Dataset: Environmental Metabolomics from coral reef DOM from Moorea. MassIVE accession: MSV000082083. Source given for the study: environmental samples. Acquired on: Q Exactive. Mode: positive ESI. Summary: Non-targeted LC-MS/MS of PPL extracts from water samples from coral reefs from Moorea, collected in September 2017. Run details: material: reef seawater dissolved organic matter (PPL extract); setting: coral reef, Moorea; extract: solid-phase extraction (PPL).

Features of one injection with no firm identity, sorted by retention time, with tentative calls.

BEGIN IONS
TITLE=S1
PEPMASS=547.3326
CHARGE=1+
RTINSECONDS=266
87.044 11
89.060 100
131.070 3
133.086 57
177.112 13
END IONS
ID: [M+H]+ of C24H50O13, probably dodecaethylene glycol, OCCOCCOCCOCCOCCOCCOCCOCCOCCOCCOCCOCCO. Likely class: Organooxygen compounds. Estimated probability 0.84.
Ranked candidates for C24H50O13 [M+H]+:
  dodecaethylene glycol, OCCOCCOCCOCCOCCOCCOCCOCCOCCOCCOCCOCCO 84%
  other 16%
Peak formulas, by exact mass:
  177.112 = C8H17O4+
  133.086 = C6H13O3+
  89.060 = C4H9O2+
  87.044 = C4H7O2+

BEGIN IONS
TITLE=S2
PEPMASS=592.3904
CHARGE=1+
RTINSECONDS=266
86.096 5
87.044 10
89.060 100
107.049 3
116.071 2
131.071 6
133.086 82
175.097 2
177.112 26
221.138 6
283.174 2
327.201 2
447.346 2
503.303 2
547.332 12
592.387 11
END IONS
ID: Likely formula C26H54O13 ([M+NH4]+, ion C26H58NO13+). Likely class: Organooxygen compounds. Estimated probability 0.77.
Ranked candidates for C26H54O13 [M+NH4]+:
  CCOCCOCCOCCOCCOCCOCCOCCOCCOCCOCCOCCOCCO 43%
  OCCOCCOCCOCCOCCOCCCCOCCOCCOCCOCCOCCOCCO 5%
  other 52%
Peak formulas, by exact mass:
  592.387 = C26H58NO13+ (precursor)
  547.332 = C24H51O13+ (loss of C2H7N)
  221.138 = C10H21O5+
  177.112 = C8H17O4+
  133.086 = C6H13O3+
  131.071 = C6H11O3+
  89.060 = C4H9O2+
  87.044 = C4H7O2+

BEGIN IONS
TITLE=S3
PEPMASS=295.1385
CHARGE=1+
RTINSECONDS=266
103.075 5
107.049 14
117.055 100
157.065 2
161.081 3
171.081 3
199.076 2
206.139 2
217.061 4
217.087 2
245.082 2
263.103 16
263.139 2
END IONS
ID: Likely formula C12H22O8 ([M+H]+, ion C12H23O8+). This scan alone may not settle the call. Estimated probability 0.80.
Ranked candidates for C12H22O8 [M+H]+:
  COC(=O)COCCOCCOCCOCC(=O)OC 15%
  O=C(O)CCOCCOCCOCCOCCC(=O)O 5%
  other 80%
Peak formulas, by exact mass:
  117.055 = C5H9O3+ (loss of C7H14O5)
  107.049 = C7H7O+ (loss of C5H16O7)
  103.075 = C5H11O2+ (loss of C7H12O6)

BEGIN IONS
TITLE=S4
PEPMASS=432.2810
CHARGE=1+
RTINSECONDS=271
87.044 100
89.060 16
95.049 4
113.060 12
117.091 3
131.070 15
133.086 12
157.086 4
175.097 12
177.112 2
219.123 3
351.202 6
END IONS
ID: [M+NH4]+ of C18H38O10, probably Nonaethylene glycol, OCCOCCOCCOCCOCCOCCOCCOCCOCCO. Likely class: Organooxygen compounds. Estimated probability 0.79.
Ranked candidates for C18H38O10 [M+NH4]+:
  Nonaethylene glycol, OCCOCCOCCOCCOCCOCCOCCOCCOCCO 79%
  other 21%
Peak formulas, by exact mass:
  351.202 = C16H31O8+ (loss of C2H11NO2)
  175.097 = C8H15O4+
  157.086 = C8H13O3+
  133.086 = C6H13O3+
  131.070 = C6H11O3+
  113.060 = C6H9O2+
  89.060 = C4H9O2+
  87.044 = C4H7O2+

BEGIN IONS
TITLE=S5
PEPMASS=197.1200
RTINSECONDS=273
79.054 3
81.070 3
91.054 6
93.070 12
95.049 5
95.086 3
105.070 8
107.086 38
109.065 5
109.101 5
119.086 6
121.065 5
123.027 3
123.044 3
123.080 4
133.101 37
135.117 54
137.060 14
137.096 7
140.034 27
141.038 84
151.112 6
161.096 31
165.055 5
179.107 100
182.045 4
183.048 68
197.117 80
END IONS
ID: Likely formula C11H16O3 ([M+H]+, ion C11H17O3+). Estimated probability 0.83.
Ranked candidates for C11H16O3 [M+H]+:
  Loliolide, CC1(C)CC(O)CC2(C)OC(=O)C=C12 19%
  other 81%
Peak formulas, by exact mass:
  197.117 = C11H17O3+ (precursor)
  179.107 = C11H15O2+ (loss of H2O)
  161.096 = C11H13O+ (loss of 2 H2O)
  151.112 = C10H15O+ (loss of CH2O2)
  137.096 = C9H13O+ (loss of C2H4O2)
  137.060 = C8H9O2+ (loss of C3H8O)
  135.117 = C10H15+ (loss of CH2O3)
  133.101 = C10H13+ (loss of CH2O2 + H2O)
  121.065 = C8H9O+ (loss of C3H8O2)
  119.086 = C9H11+ (loss of C2H6O3)
  109.101 = C8H13+ (loss of C3H4O3)
  109.065 = C7H9O+ (loss of C4H8O2)
  107.086 = C8H11+ (loss of C3H6O3)
  105.070 = C8H9+ (loss of C3H8O3)
  95.049 = C6H7O+ (loss of C5H10O2)
  93.070 = C7H9+ (loss of C4H8O3)
  91.054 = C7H7+ (loss of C4H10O3)

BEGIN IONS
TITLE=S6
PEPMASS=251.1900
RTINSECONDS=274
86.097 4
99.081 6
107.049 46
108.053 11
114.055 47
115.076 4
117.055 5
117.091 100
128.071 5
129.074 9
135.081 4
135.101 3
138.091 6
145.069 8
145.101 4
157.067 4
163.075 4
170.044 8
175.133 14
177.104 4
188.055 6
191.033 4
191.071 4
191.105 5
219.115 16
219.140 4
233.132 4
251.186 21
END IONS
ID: No confident formula. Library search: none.

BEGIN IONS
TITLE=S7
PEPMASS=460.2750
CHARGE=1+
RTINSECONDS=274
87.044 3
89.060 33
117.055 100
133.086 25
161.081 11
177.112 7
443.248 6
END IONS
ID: [M+NH4]+ of C19H38O11, probably COC(=O)COCCOCCOCCOCCOCCOCCOCCOCCO. Likely class: Carboxylic acids and derivatives. Estimated probability 0.74.
Ranked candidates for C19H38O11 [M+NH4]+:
  COC(=O)COCCOCCOCCOCCOCCOCCOCCOCCO 74%
  O=C(O)CCOCCOCCOCCOCCOCCOCCOCCOCCO 5%
  other 21%
Peak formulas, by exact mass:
  443.248 = C19H39O11+ (loss of NH3)
  177.112 = C8H17O4+
  161.081 = C7H13O4+
  133.086 = C6H13O3+
  117.055 = C5H9O3+
  89.060 = C4H9O2+

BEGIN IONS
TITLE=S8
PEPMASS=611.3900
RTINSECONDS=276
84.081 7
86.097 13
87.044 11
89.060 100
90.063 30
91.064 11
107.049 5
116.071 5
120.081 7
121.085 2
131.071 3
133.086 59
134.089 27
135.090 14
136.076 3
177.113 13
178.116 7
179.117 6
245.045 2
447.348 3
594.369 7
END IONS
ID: Small ions: 133.086 C6H13O3+, 120.081 C8H10N+, 89.060 C4H9O2+, 87.044 C4H7O2+, 86.097 C5H12N+, 84.081 C5H10N+. Commonly read as 133.086 (polyethylene glycol unit), 89.060 (polyethylene glycol unit), though other structures fit. No confident formula. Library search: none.

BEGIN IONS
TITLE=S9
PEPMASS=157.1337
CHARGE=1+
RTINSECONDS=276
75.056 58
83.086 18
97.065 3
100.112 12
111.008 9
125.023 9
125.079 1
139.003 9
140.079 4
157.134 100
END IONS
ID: [M+H]+ of C8H16N2O; best candidate, uncertain: 1-cyclohexyl-3-methylurea, CNC(=O)NC1CCCCC1. Estimated probability 0.58.
Ranked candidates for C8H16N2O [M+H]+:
  1-cyclohexyl-3-methylurea, CNC(=O)NC1CCCCC1 58%
  other 42%
Peak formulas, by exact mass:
  157.134 = C8H17N2O+ (precursor)
  100.112 = C6H14N+ (loss of C2H3NO)
  97.065 = C6H9O+ (loss of C2H8N2)
  83.086 = C6H11+ (loss of C2H6N2O)
  75.056 = C2H7N2O+ (loss of C6H10)

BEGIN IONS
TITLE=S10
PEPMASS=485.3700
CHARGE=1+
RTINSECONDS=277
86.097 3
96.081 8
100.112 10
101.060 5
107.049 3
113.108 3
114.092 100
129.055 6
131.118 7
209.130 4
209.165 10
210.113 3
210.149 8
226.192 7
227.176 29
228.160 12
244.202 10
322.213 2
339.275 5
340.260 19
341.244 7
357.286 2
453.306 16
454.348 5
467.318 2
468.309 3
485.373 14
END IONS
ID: Likely formula C25H48N4O5 ([M+H]+, ion C25H49N4O5+). This scan alone may not settle the call. Estimated probability 0.90.
Peak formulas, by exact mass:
  485.373 = C25H49N4O5+ (precursor)
  341.244 = C18H33N2O4+ (loss of C7H16N2O)
  340.260 = C18H34N3O3+ (loss of C7H15NO2)
  339.275 = C18H35N4O2+ (loss of C7H14O3)
  244.202 = C12H26N3O2+
  228.160 = C12H22NO3+
  227.176 = C12H23N2O2+
  226.192 = C12H24N3O+
  210.149 = C12H20NO2+
  209.165 = C12H21N2O+
  131.118 = C6H15N2O+
  129.055 = C6H9O3+
  114.092 = C6H12NO+
  101.060 = C5H9O2+
  100.112 = C6H14N+
  96.081 = C6H10N+

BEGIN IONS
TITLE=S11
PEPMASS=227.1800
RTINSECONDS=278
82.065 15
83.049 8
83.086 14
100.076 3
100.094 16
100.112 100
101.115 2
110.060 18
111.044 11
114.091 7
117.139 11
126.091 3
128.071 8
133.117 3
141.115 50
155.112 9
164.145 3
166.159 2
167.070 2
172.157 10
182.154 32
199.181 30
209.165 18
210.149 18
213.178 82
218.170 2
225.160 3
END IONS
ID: Small ions: 83.086 C6H11+. No confident formula. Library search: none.

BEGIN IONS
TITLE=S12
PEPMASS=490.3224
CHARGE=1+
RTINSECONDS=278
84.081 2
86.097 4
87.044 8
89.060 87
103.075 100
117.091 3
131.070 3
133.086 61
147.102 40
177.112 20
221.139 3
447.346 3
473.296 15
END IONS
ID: [M+NH4]+ of C21H44O11, probably COCCOCCOCCOCCOCCOCCOCCOCCOCCOCCO. Likely class: Organooxygen compounds. Estimated probability 0.75.
Ranked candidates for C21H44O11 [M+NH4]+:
  COCCOCCOCCOCCOCCOCCOCCOCCOCCOCCO 75%
  other 25%
Peak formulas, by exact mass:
  473.296 = C21H45O11+ (loss of NH3)
  177.112 = C8H17O4+
  147.102 = C7H15O3+
  133.086 = C6H13O3+
  103.075 = C5H11O2+
  89.060 = C4H9O2+
  87.044 = C4H7O2+

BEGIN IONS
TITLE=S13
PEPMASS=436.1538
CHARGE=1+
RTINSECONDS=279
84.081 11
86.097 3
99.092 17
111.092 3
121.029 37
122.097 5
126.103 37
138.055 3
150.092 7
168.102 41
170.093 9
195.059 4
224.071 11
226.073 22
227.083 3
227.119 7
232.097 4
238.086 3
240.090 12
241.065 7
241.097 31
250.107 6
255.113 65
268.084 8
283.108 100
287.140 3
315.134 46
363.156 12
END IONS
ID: Tentative formulas, best first: C20H26N3O6S+ (100% of fragment height). If right, neutral C20H25N3O6S, [M+H]+. Under C20H26N3O6S+: main product ions: 363.156 C18H23N2O6+, 315.134 C17H19N2O4+, 283.108 C16H15N2O3+, 255.113 C15H15N2O2+, 250.107 C13H16NO4+, 241.097 C14H13N2O2+, 227.119 C14H15N2O+, 195.059 C9H11N2OS+, 170.093 C7H12N3O2+, 168.102 C9H14NO2+, 150.092 C9H12NO+, 126.103 C6H12N3+, 122.097 C8H12N+, 121.029 C7H5O2+, 99.092 C5H11N2+, 84.081 C5H10N+. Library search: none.

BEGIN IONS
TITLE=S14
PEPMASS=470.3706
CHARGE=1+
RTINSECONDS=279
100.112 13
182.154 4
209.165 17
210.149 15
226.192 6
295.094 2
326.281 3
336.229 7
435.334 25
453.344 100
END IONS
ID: [M+NH4]+ of C24H44N4O4; best candidate, uncertain: O=C1CCCCC(=O)NCCCCCCNC(=O)CCCCC(=O)NCCCCCCN1. Likely class: Lactams. Estimated probability 0.68.
Ranked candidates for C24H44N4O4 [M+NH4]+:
  O=C1CCCCC(=O)NCCCCCCNC(=O)CCCCC(=O)NCCCCCCN1 68%
  other 32%
Peak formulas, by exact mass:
  453.344 = C24H45N4O4+ (loss of NH3)
  435.334 = C24H43N4O3+ (loss of H2O + NH3)
  226.192 = C12H24N3O+
  210.149 = C12H20NO2+
  209.165 = C12H21N2O+
  100.112 = C6H14N+

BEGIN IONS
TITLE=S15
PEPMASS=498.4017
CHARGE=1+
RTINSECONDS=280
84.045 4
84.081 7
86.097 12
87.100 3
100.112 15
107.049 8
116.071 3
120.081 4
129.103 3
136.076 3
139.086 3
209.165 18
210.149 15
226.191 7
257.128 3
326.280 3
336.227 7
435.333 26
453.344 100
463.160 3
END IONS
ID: Neutral losses: C2H7N to 453.344. Small ions: 107.049 C7H7O+, 100.112 C6H14N+, 86.097 C5H12N+, 84.081 C5H10N+. No confident formula. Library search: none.

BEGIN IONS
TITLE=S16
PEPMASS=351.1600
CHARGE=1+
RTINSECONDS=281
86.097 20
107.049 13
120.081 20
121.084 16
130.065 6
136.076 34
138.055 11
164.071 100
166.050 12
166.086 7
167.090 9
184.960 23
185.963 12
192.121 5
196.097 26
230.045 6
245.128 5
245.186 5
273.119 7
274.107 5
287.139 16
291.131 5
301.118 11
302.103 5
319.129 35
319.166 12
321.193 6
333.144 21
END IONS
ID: Small ions: 138.055 C7H8NO2+, 136.076 C8H10NO+, 130.065 C9H8N+, 120.081 C8H10N+, 107.049 C7H7O+, 86.097 C5H12N+. Commonly read as 136.076 (tyrosine immonium), 120.081 (phenylalanine immonium), 86.097 (leucine or isoleucine immonium), though other structures fit. No confident formula. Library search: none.

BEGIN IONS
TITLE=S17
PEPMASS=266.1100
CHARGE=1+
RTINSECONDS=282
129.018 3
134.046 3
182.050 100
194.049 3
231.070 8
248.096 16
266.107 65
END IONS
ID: Likely formula C11H15N5OS ([M+H]+, ion C11H16N5OS+). Estimated probability 0.76.
Ranked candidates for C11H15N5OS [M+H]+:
  CSc1nc(NCC=C(C)CO)c2[nH]cnc2n1 34%
  other 66%
Peak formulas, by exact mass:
  266.107 = C11H16N5OS+ (precursor)
  248.096 = C11H14N5S+ (loss of H2O)
  231.070 = C11H11N4S+ (loss of H2O + NH3)
  182.050 = C6H8N5S+ (loss of C5H8O)

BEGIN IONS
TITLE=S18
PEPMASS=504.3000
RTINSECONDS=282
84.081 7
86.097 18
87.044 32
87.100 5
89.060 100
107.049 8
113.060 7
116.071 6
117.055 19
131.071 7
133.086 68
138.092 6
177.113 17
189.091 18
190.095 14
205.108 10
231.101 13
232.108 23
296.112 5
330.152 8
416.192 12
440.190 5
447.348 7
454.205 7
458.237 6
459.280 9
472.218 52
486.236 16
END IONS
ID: Best ion formula, uncertain: C21H46NO12+. This scan alone may not settle the call. Estimated probability 0.73.
Ranked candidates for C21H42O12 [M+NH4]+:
  O=C(O)CCOCCOCCOCCOCCOCCOCCOCCOCCOCCO 9%
  COC(=O)COCCOCCOCCOCCOCCOCCOCCOCCOCCO 4%
  other 87%
Peak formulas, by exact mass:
  459.280 = C20H43O11+ (loss of CH3NO)
  231.101 = C14H15O3+
  205.108 = C9H17O5+
  189.091 = C12H13O2+
  177.113 = C8H17O4+
  133.086 = C6H13O3+
  131.071 = C6H11O3+
  117.055 = C5H9O3+
  113.060 = C6H9O2+
  107.049 = C7H7O+
  89.060 = C4H9O2+
  87.044 = C4H7O2+

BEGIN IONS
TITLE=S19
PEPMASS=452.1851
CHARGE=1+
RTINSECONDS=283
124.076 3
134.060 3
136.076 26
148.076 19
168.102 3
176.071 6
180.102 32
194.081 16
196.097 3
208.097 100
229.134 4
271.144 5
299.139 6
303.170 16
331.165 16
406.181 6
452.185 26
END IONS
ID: Likely formula C21H29N3O6S ([M+H]+, ion C21H30N3O6S+). Likely class: Carboxylic acids and derivatives. Estimated probability 0.78.
Peak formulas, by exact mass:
  452.185 = C21H30N3O6S+ (precursor)
  406.181 = C20H28N3O4S+ (loss of CH2O2)
  331.165 = C18H23N2O4+ (loss of C3H7NO2S)
  303.170 = C17H23N2O3+ (loss of C4H7NO3S)
  299.139 = C17H19N2O3+ (loss of C4H11NO3S)
  271.144 = C16H19N2O2+ (loss of C5H11NO4S)
  229.134 = C14H17N2O+
  208.097 = C11H14NO3+
  194.081 = C10H12NO3+
  180.102 = C10H14NO2+
  176.071 = C10H10NO2+
  148.076 = C9H10NO+
  136.076 = C8H10NO+
